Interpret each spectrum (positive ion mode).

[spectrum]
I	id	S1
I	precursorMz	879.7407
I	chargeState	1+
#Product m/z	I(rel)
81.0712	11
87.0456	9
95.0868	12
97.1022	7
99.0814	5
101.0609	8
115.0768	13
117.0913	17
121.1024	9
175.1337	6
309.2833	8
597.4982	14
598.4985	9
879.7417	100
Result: The ion is C55H100NaO6+. This scan alone may not settle the call. tR 443 s.

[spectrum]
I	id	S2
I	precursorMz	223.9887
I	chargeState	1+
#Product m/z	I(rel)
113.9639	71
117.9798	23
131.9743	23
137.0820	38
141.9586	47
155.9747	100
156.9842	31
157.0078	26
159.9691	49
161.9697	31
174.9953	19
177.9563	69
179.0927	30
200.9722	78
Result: Likely inorganic or metal-containing ion. tR 455 s.

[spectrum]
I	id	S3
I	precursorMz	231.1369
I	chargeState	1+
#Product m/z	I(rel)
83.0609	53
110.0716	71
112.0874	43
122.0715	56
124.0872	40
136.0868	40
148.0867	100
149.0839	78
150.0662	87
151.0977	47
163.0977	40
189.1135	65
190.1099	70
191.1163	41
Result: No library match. No confident formula. By mass alone: 136.0868 C7H10N3+, 124.0872 C6H10N3+, 122.0715 C6H8N3+, 112.0874 C5H10N3+, 110.0716 C5H8N3+, 83.0609 C4H7N2+. Commonly read as 110.0716 (histidine immonium), though other structures fit. tR 446 s.

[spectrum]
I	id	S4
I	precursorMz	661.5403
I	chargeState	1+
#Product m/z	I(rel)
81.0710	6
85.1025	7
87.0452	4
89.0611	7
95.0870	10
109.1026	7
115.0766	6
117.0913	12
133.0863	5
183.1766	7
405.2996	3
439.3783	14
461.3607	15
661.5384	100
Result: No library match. No confident formula. By mass alone: 133.0863 C6H13O3+, 117.0913 C6H13O2+. Commonly read as 133.0863 (polyethylene glycol unit), though other structures fit. tR 450 s.

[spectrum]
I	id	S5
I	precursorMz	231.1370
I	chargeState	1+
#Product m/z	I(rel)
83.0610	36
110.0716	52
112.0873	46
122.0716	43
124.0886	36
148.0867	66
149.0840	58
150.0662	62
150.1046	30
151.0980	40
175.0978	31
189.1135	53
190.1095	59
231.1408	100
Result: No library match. No confident formula. By mass alone: 151.0980 C7H11N4+, 122.0716 C6H8N3+, 112.0873 C5H10N3+, 110.0716 C5H8N3+, 83.0610 C4H7N2+. Commonly read as 110.0716 (histidine immonium), though other structures fit. tR 453 s.

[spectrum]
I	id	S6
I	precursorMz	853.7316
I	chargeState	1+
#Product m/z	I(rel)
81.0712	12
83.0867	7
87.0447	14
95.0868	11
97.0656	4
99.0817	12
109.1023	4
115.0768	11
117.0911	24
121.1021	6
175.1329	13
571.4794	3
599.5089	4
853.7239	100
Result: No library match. No confident formula. By mass alone: 121.1021 C9H13+, 117.0911 C6H13O2+, 97.0656 C6H9O+, 87.0447 C4H7O2+. tR 457 s.

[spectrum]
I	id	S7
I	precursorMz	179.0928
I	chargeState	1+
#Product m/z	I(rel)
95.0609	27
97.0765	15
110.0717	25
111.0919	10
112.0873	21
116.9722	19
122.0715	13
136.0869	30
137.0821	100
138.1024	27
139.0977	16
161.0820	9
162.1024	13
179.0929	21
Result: Ion C8H11N4O+, likely [M+H]+ of C8H10N4O; structure open. tR 452 s.
Peak assignments: 95.0609 C5H7N2+; 97.0765 C5H9N2+; 110.0717 C5H8N3+; 111.0919 C6H11N2+; 112.0873 C5H10N3+; 122.0715 C6H8N3+; 136.0869 C7H10N3+; 137.0821 C6H9N4+; 161.0820 C8H9N4+; 179.0929 C8H11N4O+ precursor

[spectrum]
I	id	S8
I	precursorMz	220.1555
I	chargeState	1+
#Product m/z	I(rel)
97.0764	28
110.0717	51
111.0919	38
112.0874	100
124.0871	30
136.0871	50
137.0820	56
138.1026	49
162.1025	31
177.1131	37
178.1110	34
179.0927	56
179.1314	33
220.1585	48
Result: Ion formula probably C11H18N5+. tR 447 s.
Peak assignments: 97.0764 C5H9N2+; 110.0717 C5H8N3+; 111.0919 C6H11N2+; 112.0874 C5H10N3+; 124.0871 C6H10N3+; 136.0871 C7H10N3+; 137.0820 C6H9N4+; 138.1026 C7H12N3+; 162.1025 C9H12N3+; 220.1585 C11H18N5+ precursor

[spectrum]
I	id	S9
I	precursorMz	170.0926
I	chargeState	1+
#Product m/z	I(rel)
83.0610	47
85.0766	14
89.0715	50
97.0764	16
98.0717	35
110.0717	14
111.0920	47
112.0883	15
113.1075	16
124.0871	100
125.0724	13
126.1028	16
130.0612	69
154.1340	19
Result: Ion C7H12N3O2+, likely [M+H]+ of C7H11N3O2; structure open. tR 449 s.
Peak assignments: 83.0610 C4H7N2+; 85.0766 C4H9N2+; 89.0715 C3H9N2O+; 97.0764 C5H9N2+; 98.0717 C4H8N3+; 110.0717 C5H8N3+; 111.0920 C6H11N2+; 124.0871 C6H10N3+; 126.1028 C6H12N3+; 130.0612 C4H8N3O2+

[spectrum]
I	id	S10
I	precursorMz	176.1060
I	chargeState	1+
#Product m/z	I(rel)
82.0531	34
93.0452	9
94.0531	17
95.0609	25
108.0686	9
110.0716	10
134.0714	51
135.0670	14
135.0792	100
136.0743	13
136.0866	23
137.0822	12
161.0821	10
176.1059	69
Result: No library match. No confident formula. By mass alone: 137.0822 C6H9N4+, 135.0670 C6H7N4+, 134.0714 C7H8N3+, 110.0716 C5H8N3+. tR 450 s.

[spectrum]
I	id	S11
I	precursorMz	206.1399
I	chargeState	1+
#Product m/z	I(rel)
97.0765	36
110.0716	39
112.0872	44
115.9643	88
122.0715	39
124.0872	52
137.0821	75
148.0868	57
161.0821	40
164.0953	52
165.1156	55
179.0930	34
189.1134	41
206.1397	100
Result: Ion formula probably C10H16N5+. tR 456 s.
Peak assignments: 97.0765 C5H9N2+; 110.0716 C5H8N3+; 112.0872 C5H10N3+; 122.0715 C6H8N3+; 124.0872 C6H10N3+; 137.0821 C6H9N4+; 148.0868 C8H10N3+; 161.0821 C8H9N4+; 189.1134 C10H13N4+; 206.1397 C10H16N5+ precursor

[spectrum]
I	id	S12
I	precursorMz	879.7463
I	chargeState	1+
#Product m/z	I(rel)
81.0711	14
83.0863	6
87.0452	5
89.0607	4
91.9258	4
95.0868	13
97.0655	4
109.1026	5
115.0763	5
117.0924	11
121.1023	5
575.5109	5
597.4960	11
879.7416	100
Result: Ion formula probably C57H99O6+. This scan alone may not settle the call. tR 455 s.
Peak assignments: 81.0711 C6H9+; 83.0863 C6H11+; 87.0452 C4H7O2+; 95.0868 C7H11+; 97.0655 C6H9O+; 115.0763 C6H11O2+; 117.0924 C6H13O2+; 121.1023 C9H13+; 879.7416 C57H99O6+ precursor

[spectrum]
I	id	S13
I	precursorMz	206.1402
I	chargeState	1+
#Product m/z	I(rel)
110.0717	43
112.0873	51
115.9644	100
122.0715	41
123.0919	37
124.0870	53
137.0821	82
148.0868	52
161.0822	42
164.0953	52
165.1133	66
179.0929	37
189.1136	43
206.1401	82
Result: Ion formula probably C10H16N5+. tR 450 s.
Peak assignments: 110.0717 C5H8N3+; 112.0873 C5H10N3+; 122.0715 C6H8N3+; 123.0919 C7H11N2+; 124.0870 C6H10N3+; 137.0821 C6H9N4+; 148.0868 C8H10N3+; 161.0822 C8H9N4+; 165.1133 C8H13N4+; 189.1136 C10H13N4+; 206.1401 C10H16N5+ precursor

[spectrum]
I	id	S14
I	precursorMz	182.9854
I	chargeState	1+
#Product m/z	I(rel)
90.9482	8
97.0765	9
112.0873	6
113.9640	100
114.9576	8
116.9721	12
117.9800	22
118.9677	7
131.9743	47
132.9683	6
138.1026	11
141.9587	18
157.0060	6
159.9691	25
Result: Likely inorganic or metal-containing ion. tR 452 s.

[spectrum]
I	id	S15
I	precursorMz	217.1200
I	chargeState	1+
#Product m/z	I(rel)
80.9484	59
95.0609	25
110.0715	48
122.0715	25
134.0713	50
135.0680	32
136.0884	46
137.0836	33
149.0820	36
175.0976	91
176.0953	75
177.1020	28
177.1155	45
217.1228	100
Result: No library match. No confident formula. By mass alone: 134.0713 C7H8N3+, 122.0715 C6H8N3+, 110.0715 C5H8N3+, 95.0609 C5H7N2+. Commonly read as 110.0715 (histidine immonium), though other structures fit. tR 457 s.

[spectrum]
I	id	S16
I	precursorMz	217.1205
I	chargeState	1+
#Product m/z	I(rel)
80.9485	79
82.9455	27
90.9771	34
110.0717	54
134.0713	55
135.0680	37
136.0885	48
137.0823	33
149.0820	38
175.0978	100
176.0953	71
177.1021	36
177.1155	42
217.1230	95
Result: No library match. No confident formula. By mass alone: 137.0823 C6H9N4+, 134.0713 C7H8N3+, 110.0717 C5H8N3+. Commonly read as 110.0717 (histidine immonium), though other structures fit. tR 451 s.

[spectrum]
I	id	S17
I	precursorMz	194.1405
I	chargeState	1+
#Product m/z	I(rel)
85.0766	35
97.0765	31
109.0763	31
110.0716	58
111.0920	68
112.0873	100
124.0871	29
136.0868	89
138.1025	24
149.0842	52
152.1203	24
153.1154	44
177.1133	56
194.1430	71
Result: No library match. Formula candidates: C9H16N5+ (52% of fragment height). Losses from the precursor: C2H7N to 149.0842. By mass alone: 138.1025 C7H12N3+, 136.0868 C7H10N3+, 124.0871 C6H10N3+, 112.0873 C5H10N3+, 111.0920 C6H11N2+, 110.0716 C5H8N3+, 109.0763 C6H9N2+, 97.0765 C5H9N2+, 85.0766 C4H9N2+. Commonly read as 110.0716 (histidine immonium), though other structures fit. tR 452 s.

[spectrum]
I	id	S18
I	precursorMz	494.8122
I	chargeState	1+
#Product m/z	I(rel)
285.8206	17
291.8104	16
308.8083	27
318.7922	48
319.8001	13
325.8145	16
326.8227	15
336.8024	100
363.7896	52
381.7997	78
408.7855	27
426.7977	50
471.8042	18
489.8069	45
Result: Likely inorganic or metal-containing ion. tR 455 s.

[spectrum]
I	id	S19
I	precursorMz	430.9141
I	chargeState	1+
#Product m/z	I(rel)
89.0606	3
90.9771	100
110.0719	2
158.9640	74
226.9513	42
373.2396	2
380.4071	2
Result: Probably not a sample metabolite as such: salt cluster ion, C6H6O12Na7+. tR 460 s.

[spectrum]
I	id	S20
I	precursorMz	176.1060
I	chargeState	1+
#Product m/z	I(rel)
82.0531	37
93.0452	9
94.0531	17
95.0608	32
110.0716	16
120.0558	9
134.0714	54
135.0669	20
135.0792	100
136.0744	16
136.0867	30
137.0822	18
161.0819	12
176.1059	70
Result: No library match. No confident formula. By mass alone: 137.0822 C6H9N4+, 135.0669 C6H7N4+, 134.0714 C7H8N3+, 120.0558 C6H6N3+, 110.0716 C5H8N3+. Commonly read as 110.0716 (histidine immonium), though other structures fit. tR 456 s.

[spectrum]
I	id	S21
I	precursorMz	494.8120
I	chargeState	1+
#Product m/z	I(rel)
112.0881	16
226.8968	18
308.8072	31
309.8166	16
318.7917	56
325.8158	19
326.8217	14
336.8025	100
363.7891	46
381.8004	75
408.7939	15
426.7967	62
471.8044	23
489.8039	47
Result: Likely inorganic or metal-containing ion. tR 448 s.

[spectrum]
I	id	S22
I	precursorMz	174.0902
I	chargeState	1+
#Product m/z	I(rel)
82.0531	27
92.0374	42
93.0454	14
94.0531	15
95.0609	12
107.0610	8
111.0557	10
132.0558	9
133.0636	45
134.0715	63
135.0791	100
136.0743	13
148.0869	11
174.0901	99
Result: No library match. No confident formula. By mass alone: 134.0715 C7H8N3+, 132.0558 C7H6N3+, 107.0610 C6H7N2+. tR 444 s.

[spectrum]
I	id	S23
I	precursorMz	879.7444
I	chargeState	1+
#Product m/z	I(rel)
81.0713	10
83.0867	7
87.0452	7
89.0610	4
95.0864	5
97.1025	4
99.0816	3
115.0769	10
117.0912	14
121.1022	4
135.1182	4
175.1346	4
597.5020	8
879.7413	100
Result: Ion formula probably C55H100NaO6+. tR 449 s.
Peak assignments: 83.0867 C6H11+; 87.0452 C4H7O2+; 95.0864 C7H11+; 97.1025 C7H13+; 99.0816 C6H11O+; 117.0912 C6H13O2+; 121.1022 C9H13+; 135.1182 C10H15+; 879.7413 C55H100NaO6+ precursor

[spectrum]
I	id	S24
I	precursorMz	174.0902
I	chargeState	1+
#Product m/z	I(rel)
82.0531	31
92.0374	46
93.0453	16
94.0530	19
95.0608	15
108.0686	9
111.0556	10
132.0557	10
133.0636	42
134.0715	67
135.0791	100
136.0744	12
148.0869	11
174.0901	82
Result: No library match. No confident formula. By mass alone: 134.0715 C7H8N3+, 132.0557 C7H6N3+. tR 450 s.

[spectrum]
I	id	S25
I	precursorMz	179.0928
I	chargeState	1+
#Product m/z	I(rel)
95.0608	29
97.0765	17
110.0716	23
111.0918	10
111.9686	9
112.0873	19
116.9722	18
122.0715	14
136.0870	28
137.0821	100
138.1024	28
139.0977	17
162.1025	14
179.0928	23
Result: Ion C8H11N4O+, likely [M+H]+ of C8H10N4O; structure open. tR 446 s.
Peak assignments: 95.0608 C5H7N2+; 97.0765 C5H9N2+; 110.0716 C5H8N3+; 111.0918 C6H11N2+; 112.0873 C5H10N3+; 122.0715 C6H8N3+; 136.0870 C7H10N3+; 137.0821 C6H9N4+; 179.0928 C8H11N4O+ precursor

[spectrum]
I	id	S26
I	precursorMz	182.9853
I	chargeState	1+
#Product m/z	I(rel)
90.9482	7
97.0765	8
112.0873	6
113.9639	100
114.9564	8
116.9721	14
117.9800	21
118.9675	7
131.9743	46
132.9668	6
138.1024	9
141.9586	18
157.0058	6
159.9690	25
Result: Likely inorganic or metal-containing ion. tR 445 s.

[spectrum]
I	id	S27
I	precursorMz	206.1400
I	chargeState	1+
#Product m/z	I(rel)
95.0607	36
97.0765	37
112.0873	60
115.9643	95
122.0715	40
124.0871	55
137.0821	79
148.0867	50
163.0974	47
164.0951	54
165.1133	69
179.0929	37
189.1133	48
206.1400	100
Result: Ion formula probably C10H16N5+. tR 444 s.
Peak assignments: 95.0607 C5H7N2+; 97.0765 C5H9N2+; 112.0873 C5H10N3+; 122.0715 C6H8N3+; 124.0871 C6H10N3+; 137.0821 C6H9N4+; 148.0867 C8H10N3+; 165.1133 C8H13N4+; 189.1133 C10H13N4+; 206.1400 C10H16N5+ precursor

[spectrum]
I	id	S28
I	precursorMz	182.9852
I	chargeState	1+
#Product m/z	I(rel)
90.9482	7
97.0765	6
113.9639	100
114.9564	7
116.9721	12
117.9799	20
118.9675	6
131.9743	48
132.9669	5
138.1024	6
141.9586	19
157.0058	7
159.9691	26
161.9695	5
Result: Likely inorganic or metal-containing ion. tR 458 s.

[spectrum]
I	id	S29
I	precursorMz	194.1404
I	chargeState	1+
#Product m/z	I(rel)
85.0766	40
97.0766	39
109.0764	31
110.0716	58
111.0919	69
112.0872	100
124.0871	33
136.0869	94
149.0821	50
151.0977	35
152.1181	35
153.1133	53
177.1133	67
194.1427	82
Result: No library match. Formula candidates: C9H16N5+ (58% of fragment height). If right, neutral C9H15N5, [M+H]+. Assuming C9H16N5+: peaks explained: 153.1133 C7H13N4+, 152.1181 C8H14N3+, 151.0977 C7H11N4+, 149.0821 C7H9N4+, 136.0869 C7H10N3+, 124.0871 C6H10N3+, 112.0872 C5H10N3+, 111.0919 C6H11N2+, 110.0716 C5H8N3+, 109.0764 C6H9N2+, 97.0766 C5H9N2+, 85.0766 C4H9N2+. Losses from the precursor: C2H7N to 149.0821. tR 458 s.

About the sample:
Listed for the study as a whole: Homo sapiens, environmental samples
Instrument: Orbitrap (Q-Exactive)
Study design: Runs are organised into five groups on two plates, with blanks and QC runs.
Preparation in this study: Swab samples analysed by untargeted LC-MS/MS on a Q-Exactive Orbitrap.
Material: swab
